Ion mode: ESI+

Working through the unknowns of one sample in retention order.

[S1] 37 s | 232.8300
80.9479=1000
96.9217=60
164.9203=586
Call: Reads as inorganic or metal-containing ion. Confidence 0.80.

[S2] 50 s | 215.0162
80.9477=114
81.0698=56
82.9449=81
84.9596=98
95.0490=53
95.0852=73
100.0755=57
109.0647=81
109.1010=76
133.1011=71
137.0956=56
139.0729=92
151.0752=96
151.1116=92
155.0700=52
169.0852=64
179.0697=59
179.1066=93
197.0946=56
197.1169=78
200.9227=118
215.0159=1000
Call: No confident match or formula.

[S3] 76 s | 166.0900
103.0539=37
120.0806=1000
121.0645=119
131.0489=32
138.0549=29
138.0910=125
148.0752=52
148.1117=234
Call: No confident match or formula.

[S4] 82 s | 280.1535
84.0807=12 <C5H10N+>
101.0594=19 <C5H9O2+>
111.0440=11 <C6H7O2+>
124.0752=11 <C7H10NO+>
162.0911=17 <C10H12NO+>
206.0808=11 <C11H12NO3+>
216.1020=14 <C13H14NO2+>
216.1380=11 <C14H18NO+>
218.0813=11 <C12H12NO3+>
218.1171=10 <C13H16NO2+>
220.1330=15 <C13H18NO2+>
222.1124=14 <C12H16NO3+>
227.0907=13
234.1129=13 <C13H16NO3+>
234.1488=11 <C14H20NO2+>
235.1078=11
244.0966=16
244.1335=14 <C15H18NO2+>
262.0695=15
262.1043=59
262.1435=56 <C15H20NO3+>
280.1538=1000 <precursor>
Call: Best ion formula, uncertain: C15H22NO4+. Confidence 0.85.

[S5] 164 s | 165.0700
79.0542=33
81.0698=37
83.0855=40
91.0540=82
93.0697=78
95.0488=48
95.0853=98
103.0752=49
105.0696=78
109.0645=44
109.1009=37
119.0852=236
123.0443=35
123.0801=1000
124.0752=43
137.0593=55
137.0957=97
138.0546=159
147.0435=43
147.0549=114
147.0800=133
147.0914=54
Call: Not annotated.

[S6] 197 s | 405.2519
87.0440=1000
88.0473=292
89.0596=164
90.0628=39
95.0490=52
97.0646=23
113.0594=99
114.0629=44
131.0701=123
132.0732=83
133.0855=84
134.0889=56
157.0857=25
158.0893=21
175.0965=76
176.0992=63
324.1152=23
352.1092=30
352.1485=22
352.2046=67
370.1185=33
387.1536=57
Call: Low-mass fragments fit 131.0701 C6H11O3+, 113.0594 C6H9O2+, 95.0490 C6H7O+, 89.0596 C4H9O2+, 87.0440 C4H7O2+. Often a marker: 89.0596 (polyethylene glycol unit); isomers are possible.

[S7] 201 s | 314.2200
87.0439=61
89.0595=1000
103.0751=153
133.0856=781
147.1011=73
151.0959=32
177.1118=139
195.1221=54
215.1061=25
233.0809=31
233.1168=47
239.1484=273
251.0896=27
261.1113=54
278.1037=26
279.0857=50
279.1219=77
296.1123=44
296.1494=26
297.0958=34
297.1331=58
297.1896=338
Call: Low-mass fragments fit 103.0751 C5H11O2+, 89.0595 C4H9O2+, 87.0439 C4H7O2+. Often a marker: 89.0595 (polyethylene glycol unit); isomers are possible.

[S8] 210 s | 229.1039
93.0696=110 <C7H9+>
95.0489=731 <C6H7O+>
95.0853=95 <C7H11+>
99.0438=1000 <C5H7O2+>
107.0852=68 <C8H11+>
109.0645=324 <C7H9O+>
119.0852=68 <C9H11+>
123.0801=112 <C8H11O+>
133.1007=100
135.0800=160 <C9H11O+>
151.0751=87 <C9H11O2+>
151.1113=166
153.0906=294 <C9H13O2+>
165.0906=158
169.0856=76 <C9H13O3+>
169.1218=376
183.1037=63
193.0854=112
193.1217=80
211.0977=95
211.1320=130
229.1040=994 <precursor>
Call: Best ion formula, uncertain: C9H18NaO5+. Another ion of the same compound would help confirm this. Confidence 0.71.

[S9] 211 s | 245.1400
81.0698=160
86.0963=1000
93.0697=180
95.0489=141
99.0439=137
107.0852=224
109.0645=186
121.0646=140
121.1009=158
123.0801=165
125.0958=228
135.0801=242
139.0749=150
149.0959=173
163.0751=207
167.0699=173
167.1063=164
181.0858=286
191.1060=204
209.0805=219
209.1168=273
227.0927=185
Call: Low-mass fragments fit 125.0958 C8H13O+, 123.0801 C8H11O+, 109.0645 C7H9O+, 107.0852 C8H11+, 99.0439 C5H7O2+, 95.0489 C6H7O+, 93.0697 C7H9+, 86.0963 C5H12N+, 81.0698 C6H9+. Often a marker: 86.0963 (leucine or isoleucine immonium); isomers are possible.

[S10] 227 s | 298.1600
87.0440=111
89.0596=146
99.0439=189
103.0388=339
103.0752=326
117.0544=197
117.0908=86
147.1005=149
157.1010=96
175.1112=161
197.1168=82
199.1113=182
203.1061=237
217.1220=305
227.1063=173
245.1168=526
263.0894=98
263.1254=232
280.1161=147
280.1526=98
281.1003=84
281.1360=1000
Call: Low-mass fragments fit 117.0908 C6H13O2+, 117.0544 C5H9O3+, 103.0752 C5H11O2+, 103.0388 C4H7O3+, 99.0439 C5H7O2+, 89.0596 C4H9O2+, 87.0440 C4H7O2+.

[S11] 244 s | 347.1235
95.0489=78 <C6H7O+>
109.0644=80 <C7H9O+>
137.0595=100 <C8H9O2+>
138.0545=96 <C7H8NO2+>
164.0701=88 <C9H10NO2+>
166.0494=99 <C8H8NO3+>
182.0802=103 <C9H12NO3+>
212.1641=88
226.0862=164 <C14H12NO2+>
241.0979=223
268.0964=135 <C16H14NO3+>
269.0924=122 <C15H13N2O3+>
286.1064=93 <C16H16NO4+>
287.1016=236 <C15H15N2O4+>
289.1611=188
301.1164=248
311.0977=91
312.1142=69
315.0767=94
319.1267=85
329.1083=122
347.1220=1000 <precursor>
Call: Ion C17H19N2O6+, likely [M+H]+ of C17H18N2O6; structure open. Confidence 0.72.
Candidates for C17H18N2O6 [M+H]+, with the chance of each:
- 0.25 Miraxanthin V, O=C(O)C1=CC(=CC=NCCc2ccc(O)c(O)c2)CC(C(=O)O)N1
- 0.13 O=Cc1cc(CCC(=O)O)c(Cc2[nH]c(C=O)cc2CCC(=O)O)[nH]1
- 0.62 none of these

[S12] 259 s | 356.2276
87.0439=1000 <C4H7O2+>
89.0595=199 <C4H9O2+>
101.0595=54 <C5H9O2+>
113.0593=82 <C6H9O2+>
117.0543=59 <C5H9O3+>
127.0750=111 <C7H11O2+>
131.0699=246 <C6H11O3+>
133.0856=158
175.0961=48 <C8H15O4+>
219.1215=98
257.1168=47
275.1271=70
293.1375=46
303.1215=77
303.1580=67
307.1738=39
321.0953=44
321.1325=124
321.1955=48
324.2004=41 <C14H30NO7+>
339.1437=82
356.2257=272 <precursor>
Call: Ion C15H34NO8+, likely [M+NH4]+ of C15H30O8; structure open. Confidence 0.90.

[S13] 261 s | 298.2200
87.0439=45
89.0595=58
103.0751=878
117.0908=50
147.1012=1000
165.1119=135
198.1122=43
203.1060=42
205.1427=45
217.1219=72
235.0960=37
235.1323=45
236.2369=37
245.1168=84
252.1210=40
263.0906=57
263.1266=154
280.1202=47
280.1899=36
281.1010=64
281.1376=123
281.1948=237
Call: Low-mass fragments fit 89.0595 C4H9O2+.

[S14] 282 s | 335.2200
80.0544=152
87.0439=75 <C4H7O2+>
89.0596=1000
93.0697=34
95.0490=30
102.0673=163
109.0646=34
124.0807=89
133.0856=627
146.0935=41
155.0983=91
159.1166=31
164.1041=41
177.1118=252
199.1249=55
221.1376=64
271.1328=40
283.1739=37
289.1435=41
299.1269=39
303.1326=32
317.1404=66
Call: Best ion formula, uncertain: C20H31O4+. A better scan would help confirm this. Confidence 0.74.
Candidates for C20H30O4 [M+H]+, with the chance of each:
- 0.18 Prostaglandin J2, CCCCCC(O)C=CC1C(=O)C=CC1CC=CCCCC(=O)O
- 0.82 none of these

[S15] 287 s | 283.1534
99.0439=578 <C5H7O2+>
107.0853=375 <C8H11+>
109.0645=388 <C7H9O+>
119.0852=419 <C9H11+>
123.0801=365 <C8H11O+>
145.1009=370
159.1166=392 <C12H15+>
163.1113=399 <C11H15O+>
165.0906=372 <C10H13O2+>
177.0905=414 <C11H13O2+>
187.1112=364 <C13H15O+>
191.1061=361 <C12H15O2+>
201.1270=388 <C14H17O+>
205.1218=588 <C13H17O2+>
219.1019=477 <C13H15O3+>
219.1374=547 <C14H19O2+>
223.1320=365 <C13H19O3+>
229.1216=374 <C15H17O2+>
247.1324=927 <C15H19O3+>
265.1061=454
265.1427=1000 <C15H21O4+>
283.1519=783 <precursor>
Call: Ion C15H23O5+, likely [M+H]+ of C15H22O5; structure open. Confidence 0.73.
Candidates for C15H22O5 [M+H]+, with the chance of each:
- 0.28 artemisinin, CC1CCC2C(C)C(=O)OC3OC4(C)CCC1C32OO4
- 0.07 CCC1C(=O)OC2OC3(C)CCC4CCCC1C42OO3
- 0.06 CC1COC2OC3(C)CCC4C(C)C(=O)CC1C24OO3
- 0.06 CC1CCC2CC(=O)OC3(C)OC4(C)CCC1C23OO4
- 0.05 CC12CC3OC4CCC(=O)OC4CC3OC1CCCO2
- 0.48 none of these
